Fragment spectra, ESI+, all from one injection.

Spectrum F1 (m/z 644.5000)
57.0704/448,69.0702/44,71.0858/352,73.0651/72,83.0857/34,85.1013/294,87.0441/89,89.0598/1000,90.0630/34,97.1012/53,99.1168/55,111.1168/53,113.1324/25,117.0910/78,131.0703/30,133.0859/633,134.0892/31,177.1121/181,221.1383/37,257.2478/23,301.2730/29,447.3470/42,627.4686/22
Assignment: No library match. Formula: undetermined. Low-mass fragments fit 89.0598 C4H9O2+, 71.0858 C5H11+, 57.0704 C4H9+. Often a marker: 89.0598 (polyethylene glycol unit); isomers are possible. RT 261 s.

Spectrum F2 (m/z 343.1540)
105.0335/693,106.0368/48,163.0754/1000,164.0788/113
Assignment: [M+H]+ of C20H22O5; best candidate, uncertain: Di(propylene glycol) dibenzoate, CC(COCC(C)OC(=O)c1ccccc1)OC(=O)c1ccccc1. Class: Benzene and substituted derivatives. Confidence 0.61. RT 263 s.
Candidates for C20H22O5 [M+H]+, with the chance of each: Di(propylene glycol) dibenzoate, CC(COCC(C)OC(=O)c1ccccc1)OC(=O)c1ccccc1 0.61; 2-(2-benzoyloxypropoxy)propyl benzoate, CC(COC(=O)c1ccccc1)OCC(C)OC(=O)c1ccccc1 0.11; 3-(3-benzoyloxypropoxy)propyl benzoate, O=C(OCCCOCCCOC(=O)c1ccccc1)c1ccccc1 0.10; 2-(1-benzoyloxypropan-2-yloxy)propyl benzoate, CC(COC(=O)c1ccccc1)OC(C)COC(=O)c1ccccc1 0.09; none of these 0.09

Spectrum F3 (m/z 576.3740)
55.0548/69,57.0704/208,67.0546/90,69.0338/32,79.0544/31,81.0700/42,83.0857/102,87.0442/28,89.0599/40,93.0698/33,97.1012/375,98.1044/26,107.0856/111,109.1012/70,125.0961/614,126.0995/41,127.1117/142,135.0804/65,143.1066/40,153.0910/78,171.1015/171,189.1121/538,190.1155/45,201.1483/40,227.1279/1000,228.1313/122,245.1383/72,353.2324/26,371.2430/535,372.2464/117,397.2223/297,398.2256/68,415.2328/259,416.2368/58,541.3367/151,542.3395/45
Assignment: Fragments: 415.2328 C21H35O8+, 371.2430 C20H35O6+, 227.1279 C12H19O4+, 189.1121 C9H17O4+, 125.0961 C8H13O+, 97.1012 C7H13+. Ion formula probably C29H54NO10+. RT 264 s.

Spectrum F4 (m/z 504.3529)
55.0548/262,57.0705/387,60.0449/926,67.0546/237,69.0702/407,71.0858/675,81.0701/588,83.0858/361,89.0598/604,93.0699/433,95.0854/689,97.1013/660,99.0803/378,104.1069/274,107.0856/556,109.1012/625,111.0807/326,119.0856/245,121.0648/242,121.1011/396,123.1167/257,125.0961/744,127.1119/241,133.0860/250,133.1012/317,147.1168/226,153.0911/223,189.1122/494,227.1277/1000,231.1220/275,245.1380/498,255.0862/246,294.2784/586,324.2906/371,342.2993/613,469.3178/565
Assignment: Ion formula probably C26H50NO8+. This scan alone may not settle the call. Confidence 0.78. RT 250 s.

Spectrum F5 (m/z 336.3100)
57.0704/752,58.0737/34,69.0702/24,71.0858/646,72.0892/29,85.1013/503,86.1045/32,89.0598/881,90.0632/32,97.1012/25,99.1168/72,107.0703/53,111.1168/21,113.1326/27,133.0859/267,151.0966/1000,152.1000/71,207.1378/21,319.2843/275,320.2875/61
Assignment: Main product ions: 151.0966 C6H15O4+, 57.0704 C4H9+. Likely Triethylene Glycol Monododecyl Ether, CCCCCCCCCCCCOCCOCCOCCO or a close isomer (C18H38O4, [M+NH4]+). Class: Organooxygen compounds. Confidence 0.79. RT 267 s.
Candidates for C18H38O4 [M+NH4]+, with the chance of each: Triethylene Glycol Monododecyl Ether, CCCCCCCCCCCCOCCOCCOCCO 0.79; 2-[2-[2-(10-methylundecoxy)ethoxy]ethoxy]ethanol, CC(C)CCCCCCCCCOCCOCCOCCO 0.03; none of these 0.18

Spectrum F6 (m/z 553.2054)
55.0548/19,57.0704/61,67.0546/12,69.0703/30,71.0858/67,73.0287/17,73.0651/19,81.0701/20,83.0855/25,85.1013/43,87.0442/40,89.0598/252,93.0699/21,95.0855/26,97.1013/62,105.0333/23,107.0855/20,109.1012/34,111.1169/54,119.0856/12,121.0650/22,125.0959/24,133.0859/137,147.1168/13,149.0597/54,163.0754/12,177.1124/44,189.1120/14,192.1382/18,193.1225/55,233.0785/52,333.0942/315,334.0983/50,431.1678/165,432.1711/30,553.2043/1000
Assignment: Ion formula probably C28H34NaO10+. This scan alone may not settle the call. Confidence 0.54. RT 257 s.

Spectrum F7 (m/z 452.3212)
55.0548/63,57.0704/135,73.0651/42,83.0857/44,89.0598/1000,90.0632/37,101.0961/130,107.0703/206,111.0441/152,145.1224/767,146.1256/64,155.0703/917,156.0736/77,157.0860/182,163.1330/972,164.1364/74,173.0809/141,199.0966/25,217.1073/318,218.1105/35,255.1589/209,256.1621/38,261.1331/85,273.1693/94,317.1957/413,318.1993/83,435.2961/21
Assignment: Main product ions: 217.1073 C10H17O5+, 163.1330 C8H19O3+, 155.0703 C8H11O3+, 145.1224 C8H17O2+, 107.0703 C4H11O3+, 89.0598 C4H9O2+. Likely Bis[2-(2-butoxyethoxy)ethyl] hexandioate, CCCCOCCOCCOC(=O)CCCCC(=O)OCCOCCOCCCC (C22H42O8, [M+NH4]+). Confidence 0.71. RT 253 s.
Candidates for C22H42O8 [M+NH4]+, with the chance of each: Bis[2-(2-butoxyethoxy)ethyl] hexandioate, CCCCOCCOCCOC(=O)CCCCC(=O)OCCOCCOCCCC 0.71; bis[2-(2-butoxyethoxy)ethyl] 2-propylpropanedioate, CCCCOCCOCCOC(=O)C(CCC)C(=O)OCCOCCOCCCC 0.03; none of these 0.26

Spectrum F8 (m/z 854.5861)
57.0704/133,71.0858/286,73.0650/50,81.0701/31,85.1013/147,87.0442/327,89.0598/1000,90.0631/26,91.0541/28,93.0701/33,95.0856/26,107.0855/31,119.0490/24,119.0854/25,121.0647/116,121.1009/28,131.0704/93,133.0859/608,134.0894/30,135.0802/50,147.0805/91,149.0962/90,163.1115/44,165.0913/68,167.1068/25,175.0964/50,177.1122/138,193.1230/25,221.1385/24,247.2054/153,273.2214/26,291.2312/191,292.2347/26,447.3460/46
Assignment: Tentatively CCCCCCCCCc1ccc(OCCOCCOCCOCCOCCOCCOCCOCCOCCOCCOCCOCCOCCOCCO)cc1 or a related isomer (C43H80O15, [M+NH4]+). Confidence 0.52. RT 266 s.
Candidates for C43H80O15 [M+NH4]+, with the chance of each: CCCCCCCCCc1ccc(OCCOCCOCCOCCOCCOCCOCCOCCOCCOCCOCCOCCOCCOCCO)cc1 0.33; CCC(C)CCC(CC)c1ccc(OCCOCCOCCOCCOCCOCCOCCOCCOCCOCCOCCOCCOCCOCCO)cc1 0.06; CCCCCCC(C)(C)c1ccc(OCCOCCOCCOCCOCCOCCOCCOCCOCCOCCOCCOCCOCCOCCO)cc1 0.04; none of these 0.57

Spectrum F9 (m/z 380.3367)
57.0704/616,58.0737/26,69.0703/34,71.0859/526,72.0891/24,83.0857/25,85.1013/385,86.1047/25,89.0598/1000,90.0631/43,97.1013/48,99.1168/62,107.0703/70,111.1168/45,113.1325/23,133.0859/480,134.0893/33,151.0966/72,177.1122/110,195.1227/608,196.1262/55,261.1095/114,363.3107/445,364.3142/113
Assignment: Likely 3,6,9,12-Tetraoxatetracosan-1-ol, CCCCCCCCCCCCOCCOCCOCCOCCO or a close isomer (C20H42O5, [M+NH4]+). Class: Organooxygen compounds. Confidence 0.79. RT 267 s.
Candidates for C20H42O5 [M+NH4]+, with the chance of each: 3,6,9,12-Tetraoxatetracosan-1-ol, CCCCCCCCCCCCOCCOCCOCCOCCO 0.79; 2-[2-[2-[2-(5-methylundecoxy)ethoxy]ethoxy]ethoxy]ethanol, CCCCCCC(C)CCCCOCCOCCOCCOCCO 0.05; none of these 0.16

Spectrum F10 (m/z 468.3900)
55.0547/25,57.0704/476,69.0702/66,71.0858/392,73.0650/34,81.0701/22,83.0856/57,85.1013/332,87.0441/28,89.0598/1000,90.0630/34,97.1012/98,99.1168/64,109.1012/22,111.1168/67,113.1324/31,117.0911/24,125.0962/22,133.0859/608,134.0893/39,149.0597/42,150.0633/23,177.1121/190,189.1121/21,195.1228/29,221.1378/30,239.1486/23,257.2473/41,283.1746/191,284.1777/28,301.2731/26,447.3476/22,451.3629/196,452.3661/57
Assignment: Tentatively Hexaethylene glycol monododecyl ether, CCCCCCCCCCCCOCCOCCOCCOCCOCCOCCO or a related isomer (C24H50O7, [M+NH4]+). Class: Organooxygen compounds. Confidence 0.57. RT 265 s.
Candidates for C24H50O7 [M+NH4]+, with the chance of each: Hexaethylene glycol monododecyl ether, CCCCCCCCCCCCOCCOCCOCCOCCOCCOCCO 0.57; none of these 0.43

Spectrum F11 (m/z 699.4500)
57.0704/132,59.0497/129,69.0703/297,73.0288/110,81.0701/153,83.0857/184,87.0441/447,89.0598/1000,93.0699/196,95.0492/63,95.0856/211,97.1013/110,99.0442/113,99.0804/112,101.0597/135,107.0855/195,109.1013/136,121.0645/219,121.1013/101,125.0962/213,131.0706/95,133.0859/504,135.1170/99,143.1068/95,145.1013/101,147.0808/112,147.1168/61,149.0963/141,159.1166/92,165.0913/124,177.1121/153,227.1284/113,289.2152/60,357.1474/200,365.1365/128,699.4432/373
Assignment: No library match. Formula: undetermined. Low-mass fragments fit 89.0598 C4H9O2+, 87.0441 C4H7O2+, 69.0703 C5H9+. Often a marker: 89.0598 (polyethylene glycol unit); isomers are possible. RT 250 s.

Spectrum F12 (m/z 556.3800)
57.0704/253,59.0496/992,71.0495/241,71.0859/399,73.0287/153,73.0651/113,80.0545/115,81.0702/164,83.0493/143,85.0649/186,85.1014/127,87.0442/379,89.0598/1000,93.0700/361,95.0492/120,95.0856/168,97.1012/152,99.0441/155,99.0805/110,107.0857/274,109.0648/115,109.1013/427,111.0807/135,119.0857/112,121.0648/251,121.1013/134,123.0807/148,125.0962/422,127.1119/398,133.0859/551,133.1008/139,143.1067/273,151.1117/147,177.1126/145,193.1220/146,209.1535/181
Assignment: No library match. Formula: undetermined. Low-mass fragments fit 109.1013 C8H13+, 89.0598 C4H9O2+, 59.0496 C3H7O+. Often a marker: 89.0598 (polyethylene glycol unit); isomers are possible. RT 251 s.

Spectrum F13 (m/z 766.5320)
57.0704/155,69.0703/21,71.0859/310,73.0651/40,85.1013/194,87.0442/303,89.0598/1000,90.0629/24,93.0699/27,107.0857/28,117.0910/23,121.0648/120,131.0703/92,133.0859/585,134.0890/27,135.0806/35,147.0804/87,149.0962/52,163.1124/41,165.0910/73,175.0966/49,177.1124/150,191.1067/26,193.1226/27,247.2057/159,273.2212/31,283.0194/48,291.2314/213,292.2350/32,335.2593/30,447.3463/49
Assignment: Tentatively CCCCCCCCCc1ccc(OCCOCCOCCOCCOCCOCCOCCOCCOCCOCCOCCOCCO)cc1 or a related isomer (C39H72O13, [M+NH4]+). Confidence 0.52. RT 266 s.
Candidates for C39H72O13 [M+NH4]+, with the chance of each: CCCCCCCCCc1ccc(OCCOCCOCCOCCOCCOCCOCCOCCOCCOCCOCCOCCO)cc1 0.33; CCCCCCC(C)(C)c1ccc(OCCOCCOCCOCCOCCOCCOCCOCCOCCOCCOCCOCCO)cc1 0.04; none of these 0.63

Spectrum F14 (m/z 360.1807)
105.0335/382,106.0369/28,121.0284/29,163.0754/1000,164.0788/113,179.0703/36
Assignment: Fragments: 163.0754 C10H11O2+, 105.0335 C7H5O+. [M+NH4]+ of C20H22O5; best candidate, uncertain: Di(propylene glycol) dibenzoate, CC(COCC(C)OC(=O)c1ccccc1)OC(=O)c1ccccc1. Confidence 0.63. RT 263 s.
Candidates for C20H22O5 [M+NH4]+, with the chance of each: Di(propylene glycol) dibenzoate, CC(COCC(C)OC(=O)c1ccccc1)OC(=O)c1ccccc1 0.63; 2-(2-benzoyloxypropoxy)propyl benzoate, CC(COC(=O)c1ccccc1)OCC(C)OC(=O)c1ccccc1 0.14; 2-(1-benzoyloxypropan-2-yloxy)propyl benzoate, CC(COC(=O)c1ccccc1)OC(C)COC(=O)c1ccccc1 0.06; 3-(3-benzoyloxypropoxy)propyl benzoate, O=C(OCCCOCCCOC(=O)c1ccccc1)c1ccccc1 0.04; none of these 0.13

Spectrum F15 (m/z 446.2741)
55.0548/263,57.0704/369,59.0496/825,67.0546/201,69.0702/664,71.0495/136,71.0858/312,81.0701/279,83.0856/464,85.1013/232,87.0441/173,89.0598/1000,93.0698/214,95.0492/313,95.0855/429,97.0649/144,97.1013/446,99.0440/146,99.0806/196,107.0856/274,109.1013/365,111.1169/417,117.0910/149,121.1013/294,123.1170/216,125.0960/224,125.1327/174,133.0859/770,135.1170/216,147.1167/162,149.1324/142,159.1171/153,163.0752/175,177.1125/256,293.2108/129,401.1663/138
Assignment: Ion formula probably C22H40NO8+. Confidence 0.68. RT 265 s.

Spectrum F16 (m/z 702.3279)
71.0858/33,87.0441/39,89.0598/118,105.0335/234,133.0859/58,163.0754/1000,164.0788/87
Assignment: [2M+NH4]+ of C20H22O5; best candidate, uncertain: Di(propylene glycol) dibenzoate, CC(COCC(C)OC(=O)c1ccccc1)OC(=O)c1ccccc1. This ion alone may not settle the call. Confidence 0.57. RT 260 s.

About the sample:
Organism: Homo sapiens
Acquired on: Q Exactive
Time: day 2
Method: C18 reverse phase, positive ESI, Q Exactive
Extract: ethanol-water (9:1)
Material: feces
Repository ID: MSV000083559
